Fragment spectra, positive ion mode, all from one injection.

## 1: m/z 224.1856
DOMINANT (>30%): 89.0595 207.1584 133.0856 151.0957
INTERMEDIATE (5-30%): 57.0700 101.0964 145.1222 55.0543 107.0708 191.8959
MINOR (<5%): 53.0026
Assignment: No confident formula. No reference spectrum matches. Elutes at 1067 s.

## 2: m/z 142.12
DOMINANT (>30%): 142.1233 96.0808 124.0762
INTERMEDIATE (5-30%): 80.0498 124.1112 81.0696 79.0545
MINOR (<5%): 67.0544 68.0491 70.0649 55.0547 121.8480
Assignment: Low-mass fragments fit 96.0808 C6H10N+, 70.0649 C4H8N+, 68.0491 C4H6N+. No confident formula. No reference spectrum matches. Elutes at 1057 s.

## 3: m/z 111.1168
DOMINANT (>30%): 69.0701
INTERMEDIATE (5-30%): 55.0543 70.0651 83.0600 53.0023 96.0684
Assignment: Low-mass fragments fit 69.0701 C5H9+, 55.0543 C4H7+. No confident formula. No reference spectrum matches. Elutes at 1053 s.

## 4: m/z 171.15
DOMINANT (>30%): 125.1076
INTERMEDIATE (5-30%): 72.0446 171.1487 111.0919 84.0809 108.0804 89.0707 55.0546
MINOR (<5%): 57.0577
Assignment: Low-mass fragments fit 125.1076 C7H13N2+, 111.0919 C6H11N2+, 89.0707 C3H9N2O+, 84.0809 C5H10N+, 72.0446 C3H6NO+, 55.0546 C4H7+. No confident formula. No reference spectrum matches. Elutes at 1059 s.

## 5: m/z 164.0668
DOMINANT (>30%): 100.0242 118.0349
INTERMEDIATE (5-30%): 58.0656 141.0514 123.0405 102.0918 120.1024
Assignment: Reads as magnesium adduct ion (MgC6H10N3O+). Elutes at 1055 s.

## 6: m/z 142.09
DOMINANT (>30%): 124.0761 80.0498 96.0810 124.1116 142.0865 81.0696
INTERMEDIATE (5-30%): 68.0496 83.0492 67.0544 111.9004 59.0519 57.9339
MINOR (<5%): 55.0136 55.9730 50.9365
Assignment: No confident formula. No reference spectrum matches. Elutes at 1072 s.

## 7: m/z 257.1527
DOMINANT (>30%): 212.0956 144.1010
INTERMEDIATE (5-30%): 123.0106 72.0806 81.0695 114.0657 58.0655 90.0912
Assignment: Low-mass fragments fit 90.0912 C4H12NO+, 81.0695 C6H9+, 72.0806 C4H10N+, 58.0655 C3H8N+. No confident formula. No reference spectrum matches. Elutes at 1070 s.

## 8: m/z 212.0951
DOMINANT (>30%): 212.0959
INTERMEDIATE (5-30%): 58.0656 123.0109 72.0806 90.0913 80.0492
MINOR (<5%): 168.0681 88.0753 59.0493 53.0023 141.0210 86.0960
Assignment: Low-mass fragments fit 90.0913 C4H12NO+, 88.0753 C4H10NO+, 80.0492 C5H6N+, 72.0806 C4H10N+, 59.0493 C3H7O+, 58.0656 C3H8N+. No confident formula. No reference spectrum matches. Elutes at 1065 s.

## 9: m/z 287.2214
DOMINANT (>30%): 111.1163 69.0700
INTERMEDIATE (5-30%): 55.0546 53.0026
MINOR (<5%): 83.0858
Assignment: Low-mass fragments fit 111.1163 C8H15+, 69.0700 C5H9+, 55.0546 C4H7+. No confident formula. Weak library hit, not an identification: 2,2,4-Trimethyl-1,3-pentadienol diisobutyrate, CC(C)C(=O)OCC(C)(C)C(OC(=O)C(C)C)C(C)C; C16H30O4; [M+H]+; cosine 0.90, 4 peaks. Elutes at 1067 s.

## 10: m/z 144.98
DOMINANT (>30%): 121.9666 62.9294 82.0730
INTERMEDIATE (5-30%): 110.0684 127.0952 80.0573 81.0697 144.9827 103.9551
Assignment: Likely inorganic or metal-containing ion. Elutes at 1063 s.

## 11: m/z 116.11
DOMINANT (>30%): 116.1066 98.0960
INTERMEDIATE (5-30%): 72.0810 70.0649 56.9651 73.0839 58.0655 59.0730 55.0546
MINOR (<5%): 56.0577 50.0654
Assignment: No confident formula. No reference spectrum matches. Elutes at 1072 s.

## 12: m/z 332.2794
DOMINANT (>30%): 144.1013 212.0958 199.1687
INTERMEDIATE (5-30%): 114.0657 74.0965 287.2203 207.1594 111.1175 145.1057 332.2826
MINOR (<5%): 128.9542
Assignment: Low-mass fragments fit 114.0657 C4H8N3O+, 74.0965 C4H12N+. No confident formula. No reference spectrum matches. Elutes at 1071 s.

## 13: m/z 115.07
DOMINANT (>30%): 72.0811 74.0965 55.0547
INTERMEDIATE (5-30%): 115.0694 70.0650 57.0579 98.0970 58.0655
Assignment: No confident formula. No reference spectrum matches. Elutes at 1059 s.

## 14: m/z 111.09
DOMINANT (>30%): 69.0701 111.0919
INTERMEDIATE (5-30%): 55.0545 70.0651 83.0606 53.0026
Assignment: Low-mass fragments fit 83.0606 C4H7N2+, 70.0651 C4H8N+, 69.0701 C5H9+, 55.0545 C4H7+. No confident formula. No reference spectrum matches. Elutes at 1064 s.

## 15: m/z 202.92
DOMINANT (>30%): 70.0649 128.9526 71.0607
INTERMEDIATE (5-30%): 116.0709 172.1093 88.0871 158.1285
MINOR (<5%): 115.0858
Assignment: No confident formula. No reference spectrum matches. Elutes at 1075 s.

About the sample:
Species: Homo sapiens
Acquired on: Q Exactive
Preparation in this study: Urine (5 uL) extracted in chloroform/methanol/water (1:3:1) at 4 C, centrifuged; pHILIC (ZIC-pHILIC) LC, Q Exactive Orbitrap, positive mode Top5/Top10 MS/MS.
Sample metadata: extract: chloroform/methanol/water (1:3:1); material: urine; smoking: Smoker; clinical group: resistant hypertension patients; method: pHILIC, Q Exactive, positive mode MS/MS
Data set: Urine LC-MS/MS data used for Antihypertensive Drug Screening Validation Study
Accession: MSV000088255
